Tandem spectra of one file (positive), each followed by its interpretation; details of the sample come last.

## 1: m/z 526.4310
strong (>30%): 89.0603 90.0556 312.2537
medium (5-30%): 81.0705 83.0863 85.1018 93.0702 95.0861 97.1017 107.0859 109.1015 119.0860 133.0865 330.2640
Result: Composition C27H60NO8+; not identified further. A better scan would help confirm this. Eluted at 11.1 min.
Peak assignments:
- 81.0705: C6H9+
- 83.0863: C6H11+
- 85.1018: C6H13+
- 93.0702: C7H9+
- 95.0861: C7H11+
- 97.1017: C7H13+
- 107.0859: C8H11+
- 109.1015: C8H13+
- 119.0860: C9H11+

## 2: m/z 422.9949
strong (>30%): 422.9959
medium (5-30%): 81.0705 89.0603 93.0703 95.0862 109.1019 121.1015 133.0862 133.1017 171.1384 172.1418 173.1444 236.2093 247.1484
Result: Small ions: 171.1384 C10H19O2+, 133.1017 C10H13+, 133.0862 C6H13O3+, 121.1015 C9H13+, 109.1019 C8H13+, 95.0862 C7H11+, 93.0703 C7H9+, 89.0603 C4H9O2+, 81.0705 C6H9+. Commonly read as 133.0862 (polyethylene glycol unit), 89.0603 (polyethylene glycol unit), though other structures fit. Eluted at 11.1 min.

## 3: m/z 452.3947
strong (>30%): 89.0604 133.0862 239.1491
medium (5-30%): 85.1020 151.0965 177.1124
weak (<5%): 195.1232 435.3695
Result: [M+NH4]+ of C24H50O6; probably CCCCCCCCCCCCCCOCCOCCOCCOCCOCCO or a near isomer. Eluted at 11.2 min.
Peak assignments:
- 85.1020: C6H13+
- 151.0965: C6H15O4+
- 239.1491: C10H23O6+
Possible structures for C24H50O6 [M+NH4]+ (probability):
- CCCCCCCCCCCCCCOCCOCCOCCOCCOCCO (0.74)
- other (0.26)

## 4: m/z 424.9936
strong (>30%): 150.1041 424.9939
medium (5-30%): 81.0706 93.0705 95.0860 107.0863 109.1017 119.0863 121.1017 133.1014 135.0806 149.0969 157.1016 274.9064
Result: Small ions: 157.1016 C12H13+, 149.0969 C10H13O+, 133.1014 C10H13+, 121.1017 C9H13+, 119.0863 C9H11+, 109.1017 C8H13+, 107.0863 C8H11+, 95.0860 C7H11+, 93.0705 C7H9+, 81.0706 C6H9+. Eluted at 11.2 min.

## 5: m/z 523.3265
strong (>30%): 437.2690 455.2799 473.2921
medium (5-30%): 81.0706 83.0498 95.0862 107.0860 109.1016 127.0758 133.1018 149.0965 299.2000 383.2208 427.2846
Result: Ion C29H47O8+, likely [M+H]+ of C29H46O8; structure open. Eluted at 11.0 min.
Peak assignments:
- 81.0706: C6H9+
- 83.0498: C5H7O+
- 95.0862: C7H11+
- 107.0860: C8H11+
- 109.1016: C8H13+
- 127.0758: C7H11O2+
- 133.1018: C10H13+
- 149.0965: C10H13O+
- 427.2846: C27H39O4+ (C2H8O4 lost)
- 437.2690: C28H37O4+ (CH10O4 lost)
- 455.2799: C28H39O5+ (CH8O3 lost)
- 473.2921: C28H41O6+ (CH6O2 lost)

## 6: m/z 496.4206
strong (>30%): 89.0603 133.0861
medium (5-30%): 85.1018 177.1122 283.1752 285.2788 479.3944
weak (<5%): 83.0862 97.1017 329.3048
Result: [M+NH4]+ of C26H54O7; a weak lead is 3,6,9,12,15,18-Hexaoxadotriacontan-1-ol, CCCCCCCCCCCCCCOCCOCCOCCOCCOCCOCCO or something close to it. Class: Organooxygen compounds. Eluted at 11.3 min.
Peak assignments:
- 83.0862: C6H11+
- 85.1018: C6H13+
- 97.1017: C7H13+
- 283.1752: C12H27O7+
- 479.3944: C26H55O7+ (NH3 lost)
Possible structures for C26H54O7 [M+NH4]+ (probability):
- 3,6,9,12,15,18-Hexaoxadotriacontan-1-ol, CCCCCCCCCCCCCCOCCOCCOCCOCCOCCOCCO (0.59)
- other (0.41)

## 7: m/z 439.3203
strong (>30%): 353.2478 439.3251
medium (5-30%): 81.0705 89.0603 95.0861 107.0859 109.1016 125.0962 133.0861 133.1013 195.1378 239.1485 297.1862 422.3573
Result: Ion formula probably C29H43O3+. Eluted at 11.1 min.
Peak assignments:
- 81.0705: C6H9+
- 95.0861: C7H11+
- 107.0859: C8H11+
- 109.1016: C8H13+
- 125.0962: C8H13O+
- 133.1013: C10H13+
- 195.1378: C12H19O2+
- 297.1862: C20H25O2+
- 353.2478: C24H33O2+ (C5H10O lost)
- 439.3251: C29H43O3+ precursor

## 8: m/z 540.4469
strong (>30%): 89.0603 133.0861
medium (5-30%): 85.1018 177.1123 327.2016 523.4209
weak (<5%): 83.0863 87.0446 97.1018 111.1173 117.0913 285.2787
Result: [M+NH4]+ of C28H58O8; a weak lead is CCCCCCCCCCCCCCOCCOCCOCCOCCOCCOCCOCCO or something close to it. Eluted at 11.2 min.
Peak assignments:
- 83.0863: C6H11+
- 85.1018: C6H13+
- 97.1018: C7H13+
- 117.0913: C6H13O2+
- 327.2016: C14H31O8+
- 523.4209: C28H59O8+ (NH3 lost)
Possible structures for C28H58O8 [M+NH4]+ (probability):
- CCCCCCCCCCCCCCOCCOCCOCCOCCOCCOCCOCCO (0.53)
- other (0.47)

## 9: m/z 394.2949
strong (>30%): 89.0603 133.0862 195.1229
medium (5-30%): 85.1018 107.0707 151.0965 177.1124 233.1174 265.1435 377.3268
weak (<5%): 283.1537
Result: Ion formula probably C23H40NO4+. Eluted at 11.1 min.
Peak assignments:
- 85.1018: C6H13+
- 107.0707: C4H11O3+
- 151.0965: C6H15O4+
- 265.1435: C15H21O4+

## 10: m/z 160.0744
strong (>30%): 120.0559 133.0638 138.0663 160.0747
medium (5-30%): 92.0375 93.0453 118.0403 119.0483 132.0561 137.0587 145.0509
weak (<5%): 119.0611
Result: Losses from the precursor: HCN to 133.0638. Small ions: 132.0561 C7H6N3+, 120.0559 C6H6N3+, 118.0403 C6H4N3+, 93.0453 C5H5N2+. Eluted at 11.2 min.

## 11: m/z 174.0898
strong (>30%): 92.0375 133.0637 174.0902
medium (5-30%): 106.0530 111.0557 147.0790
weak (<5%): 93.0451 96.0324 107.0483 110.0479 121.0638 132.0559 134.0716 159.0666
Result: Losses from the precursor: HCN to 147.0790. Small ions: 134.0716 C7H8N3+, 132.0559 C7H6N3+. Eluted at 11.2 min.

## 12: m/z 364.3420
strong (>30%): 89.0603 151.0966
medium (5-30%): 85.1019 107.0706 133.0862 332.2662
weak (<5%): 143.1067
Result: [M+NH4]+ of C20H42O4; a weak lead is 2-[2-(2-tetradecoxyethoxy)ethoxy]ethanol, CCCCCCCCCCCCCCOCCOCCOCCO or something close to it. Eluted at 11.2 min.
Peak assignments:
- 85.1019: C6H13+
- 107.0706: C4H11O3+
- 151.0966: C6H15O4+
Possible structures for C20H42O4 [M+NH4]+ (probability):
- 2-[2-(2-tetradecoxyethoxy)ethoxy]ethanol, CCCCCCCCCCCCCCOCCOCCOCCO (0.61)
- other (0.39)

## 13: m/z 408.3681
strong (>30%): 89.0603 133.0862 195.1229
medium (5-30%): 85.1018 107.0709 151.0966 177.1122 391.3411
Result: [M+NH4]+ of C22H46O5; a weak lead is 2-[2-[2-(2-tetradecoxyethoxy)ethoxy]ethoxy]ethanol, CCCCCCCCCCCCCCOCCOCCOCCOCCO or something close to it. Eluted at 11.2 min.
Peak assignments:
- 85.1018: C6H13+
- 107.0709: C4H11O3+
- 151.0966: C6H15O4+
- 195.1229: C8H19O5+
Possible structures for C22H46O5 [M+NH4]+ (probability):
- 2-[2-[2-(2-tetradecoxyethoxy)ethoxy]ethoxy]ethanol, CCCCCCCCCCCCCCOCCOCCOCCOCCO (0.64)
- other (0.36)

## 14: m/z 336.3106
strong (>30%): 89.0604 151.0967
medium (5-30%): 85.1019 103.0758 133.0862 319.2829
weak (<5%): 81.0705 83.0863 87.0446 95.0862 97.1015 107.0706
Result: [M+NH4]+ of C18H38O4; probably Triethylene Glycol Monododecyl Ether, CCCCCCCCCCCCOCCOCCOCCO or a near isomer. Eluted at 11.3 min.
Peak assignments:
- 85.1019: C6H13+
- 87.0446: C4H7O2+
- 97.1015: C7H13+
- 103.0758: C5H11O2+
- 107.0706: C4H11O3+
- 151.0967: C6H15O4+
Possible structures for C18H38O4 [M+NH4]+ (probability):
- Triethylene Glycol Monododecyl Ether, CCCCCCCCCCCCOCCOCCOCCO (0.71)
- 2-[2-[2-(10-methylundecoxy)ethoxy]ethoxy]ethanol, CC(C)CCCCCCCCCOCCOCCOCCO (0.06)
- 2-[2-[2-(3-methylundecoxy)ethoxy]ethoxy]ethanol, CCCCCCCCC(C)CCOCCOCCOCCO (0.05)
- 2-[2-[2-(9-methylundecoxy)ethoxy]ethoxy]ethanol, CCC(C)CCCCCCCCOCCOCCOCCO (0.04)
- 2-[2-[2-(5-methylundecoxy)ethoxy]ethoxy]ethanol, CCCCCCC(C)CCCCOCCOCCOCCO (0.03)
- other (0.11)

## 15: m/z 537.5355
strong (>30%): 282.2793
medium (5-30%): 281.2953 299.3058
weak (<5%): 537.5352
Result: [M+H]+ of C34H68N2O2; probably N-[2-(hexadecanoylamino)ethyl]hexadecanamide, CCCCCCCCCCCCCCCC(=O)NCCNC(=O)CCCCCCCCCCCCCCC or a near isomer. Eluted at 11.1 min.
Peak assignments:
- 281.2953: C18H37N2+
- 282.2793: C18H36NO+
- 299.3058: C18H39N2O+
- 537.5352: C34H69N2O2+ precursor
Possible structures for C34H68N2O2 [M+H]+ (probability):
- N-[2-(hexadecanoylamino)ethyl]hexadecanamide, CCCCCCCCCCCCCCCC(=O)NCCNC(=O)CCCCCCCCCCCCCCC (0.73)
- 2-hexyl-N-[2-(2-hexyldecanoylamino)ethyl]decanamide, CCCCCCCCC(CCCCCC)C(=O)NCCNC(=O)C(CCCCCC)CCCCCCCC (0.04)
- other (0.23)

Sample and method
Source given for the study: environmental samples
Instrument: Q Exactive
Preparation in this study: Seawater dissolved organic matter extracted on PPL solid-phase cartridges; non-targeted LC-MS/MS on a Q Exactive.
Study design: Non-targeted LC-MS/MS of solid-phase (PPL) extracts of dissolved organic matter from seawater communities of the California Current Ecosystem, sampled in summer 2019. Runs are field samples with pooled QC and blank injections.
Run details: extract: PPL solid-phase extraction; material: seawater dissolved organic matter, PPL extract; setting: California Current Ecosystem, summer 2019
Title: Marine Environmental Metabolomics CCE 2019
